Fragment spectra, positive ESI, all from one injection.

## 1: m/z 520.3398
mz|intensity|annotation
86.038|6|
104.071|60|C4H10NO2+
158.993|3|
160.985|2|
184.072|100|C5H15NO4P+
258.139|2|
264.262|17|
282.335|2|
299.122|2|
300.121|2|
337.379|2|
381.371|2|
443.194|2|
502.360|15|
Likely the lipid LPC 18:2 (C26H50NO7P, [M+H]+). tR 28.3 min.

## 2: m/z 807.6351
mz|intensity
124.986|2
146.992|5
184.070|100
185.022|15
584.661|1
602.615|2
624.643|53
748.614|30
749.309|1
The ion is C45H89N2NaO6P+. This scan alone may not settle the call. tR 28.3 min.

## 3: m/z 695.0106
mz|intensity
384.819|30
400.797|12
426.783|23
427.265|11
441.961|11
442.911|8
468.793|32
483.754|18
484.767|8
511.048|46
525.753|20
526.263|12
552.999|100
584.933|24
Likely inorganic or metal-containing ion. tR 28.3 min.

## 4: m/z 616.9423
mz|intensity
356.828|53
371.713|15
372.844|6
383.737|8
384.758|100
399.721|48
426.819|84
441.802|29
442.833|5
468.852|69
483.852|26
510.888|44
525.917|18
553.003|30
Likely inorganic or metal-containing ion. tR 28.3 min.

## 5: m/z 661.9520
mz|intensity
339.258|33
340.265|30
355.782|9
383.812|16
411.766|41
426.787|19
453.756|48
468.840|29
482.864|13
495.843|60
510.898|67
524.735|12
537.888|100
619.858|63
Likely inorganic or metal-containing ion. tR 28.3 min.

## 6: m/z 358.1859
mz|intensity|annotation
56.974|6|
71.100|3|
73.078|9|
81.002|6|
90.982|9|
99.008|100|C4H3O3+
100.091|38|
109.136|4|
123.068|4|
177.022|5|
269.164|4|
270.085|22|
324.972|5|
341.288|7|
Ion formula probably C17H28NO7+. tR 28.3 min.

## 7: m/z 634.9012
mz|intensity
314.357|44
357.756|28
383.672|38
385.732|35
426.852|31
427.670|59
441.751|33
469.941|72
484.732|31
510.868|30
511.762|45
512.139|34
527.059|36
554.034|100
Likely inorganic or metal-containing ion. tR 28.3 min.

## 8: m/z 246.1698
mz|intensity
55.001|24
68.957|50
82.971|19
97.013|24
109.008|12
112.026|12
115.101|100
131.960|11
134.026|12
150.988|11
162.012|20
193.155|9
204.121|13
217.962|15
Ion formula probably C12H24NO4+. Much of the strong signal is not assigned to this ion. tR 28.3 min.

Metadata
Organism or sample type: Homo sapiens
Mass spectrometer: Orbitrap Eclipse
Material: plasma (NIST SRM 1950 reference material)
Method: MS/MS in quadrupole linear ion trap
Data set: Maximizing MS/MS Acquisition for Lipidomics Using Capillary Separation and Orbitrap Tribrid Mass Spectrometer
